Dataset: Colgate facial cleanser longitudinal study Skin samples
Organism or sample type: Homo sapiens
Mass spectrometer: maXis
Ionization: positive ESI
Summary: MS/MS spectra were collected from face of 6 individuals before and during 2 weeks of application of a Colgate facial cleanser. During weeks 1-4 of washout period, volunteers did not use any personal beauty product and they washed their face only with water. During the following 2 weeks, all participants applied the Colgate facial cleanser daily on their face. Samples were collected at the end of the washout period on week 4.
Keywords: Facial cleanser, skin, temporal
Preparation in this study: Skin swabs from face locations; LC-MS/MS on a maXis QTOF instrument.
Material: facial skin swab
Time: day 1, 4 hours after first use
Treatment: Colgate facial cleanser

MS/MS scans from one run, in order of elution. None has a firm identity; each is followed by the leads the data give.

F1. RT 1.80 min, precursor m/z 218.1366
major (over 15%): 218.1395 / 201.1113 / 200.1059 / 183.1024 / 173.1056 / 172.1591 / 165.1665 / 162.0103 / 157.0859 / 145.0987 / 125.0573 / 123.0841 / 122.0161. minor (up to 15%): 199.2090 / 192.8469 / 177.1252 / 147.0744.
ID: Composition C10H20NO4+; not identified further. This scan alone may not settle the call. Confidence 0.94.
Annotated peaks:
  157.0859 = C8H13O3+ (C2H7NO lost)
  183.1024 = C10H15O3+ (H2O + NH3 lost)
  201.1113 = C10H17O4+ (NH3 lost)
  218.1395 = C10H20NO4+ precursor

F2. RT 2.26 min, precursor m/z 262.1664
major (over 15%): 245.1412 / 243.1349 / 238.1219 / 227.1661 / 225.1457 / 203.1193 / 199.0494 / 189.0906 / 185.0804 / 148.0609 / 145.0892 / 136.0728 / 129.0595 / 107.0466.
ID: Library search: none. Formula: undetermined. Precursor loses NH3 to 245.1412.

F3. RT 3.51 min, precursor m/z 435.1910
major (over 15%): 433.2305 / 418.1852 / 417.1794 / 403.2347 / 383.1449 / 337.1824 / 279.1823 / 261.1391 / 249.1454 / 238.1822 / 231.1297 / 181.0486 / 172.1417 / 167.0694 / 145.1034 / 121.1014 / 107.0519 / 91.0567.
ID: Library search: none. Formula: undetermined. Precursor loses H2O to 417.1794. By mass alone: 121.1014 C9H13+.

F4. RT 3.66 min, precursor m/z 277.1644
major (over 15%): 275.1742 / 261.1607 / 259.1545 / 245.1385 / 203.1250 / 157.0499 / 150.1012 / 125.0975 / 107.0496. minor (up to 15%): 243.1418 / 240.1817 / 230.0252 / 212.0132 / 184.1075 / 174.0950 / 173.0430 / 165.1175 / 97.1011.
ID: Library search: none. Formula: undetermined. Precursor loses H2O to 259.1545, CH4O to 245.1385, C6H12O6 to 97.1011. By mass alone: 97.1011 C7H13+.

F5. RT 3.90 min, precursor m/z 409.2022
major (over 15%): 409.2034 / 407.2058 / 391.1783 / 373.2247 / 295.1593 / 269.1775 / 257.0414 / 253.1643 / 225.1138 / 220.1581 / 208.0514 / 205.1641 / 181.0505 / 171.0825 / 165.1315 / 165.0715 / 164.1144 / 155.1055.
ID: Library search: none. Formula: undetermined. Precursor loses HCl to 373.2247.

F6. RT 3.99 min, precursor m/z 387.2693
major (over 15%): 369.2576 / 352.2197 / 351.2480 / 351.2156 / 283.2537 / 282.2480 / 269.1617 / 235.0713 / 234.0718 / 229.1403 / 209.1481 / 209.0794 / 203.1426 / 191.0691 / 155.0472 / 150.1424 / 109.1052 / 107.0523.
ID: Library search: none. Formula: undetermined. Precursor loses H2O to 369.2576, 2 H2O to 351.2480.

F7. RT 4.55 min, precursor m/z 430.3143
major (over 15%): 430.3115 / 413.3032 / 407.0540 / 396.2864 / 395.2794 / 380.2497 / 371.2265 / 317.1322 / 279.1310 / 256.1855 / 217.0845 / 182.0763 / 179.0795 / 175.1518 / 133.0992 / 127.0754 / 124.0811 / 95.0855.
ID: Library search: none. Formula: undetermined. Precursor loses H2O + NH3 to 395.2794. By mass alone: 95.0855 C7H11+.

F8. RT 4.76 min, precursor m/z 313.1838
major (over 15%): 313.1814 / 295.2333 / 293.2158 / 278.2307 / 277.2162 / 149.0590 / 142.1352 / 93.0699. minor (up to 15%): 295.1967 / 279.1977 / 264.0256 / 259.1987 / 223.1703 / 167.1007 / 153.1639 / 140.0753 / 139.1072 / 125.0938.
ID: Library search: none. Formula: undetermined. Precursor loses H2S to 279.1977. By mass alone: 153.1639 C11H21+, 93.0699 C7H9+.
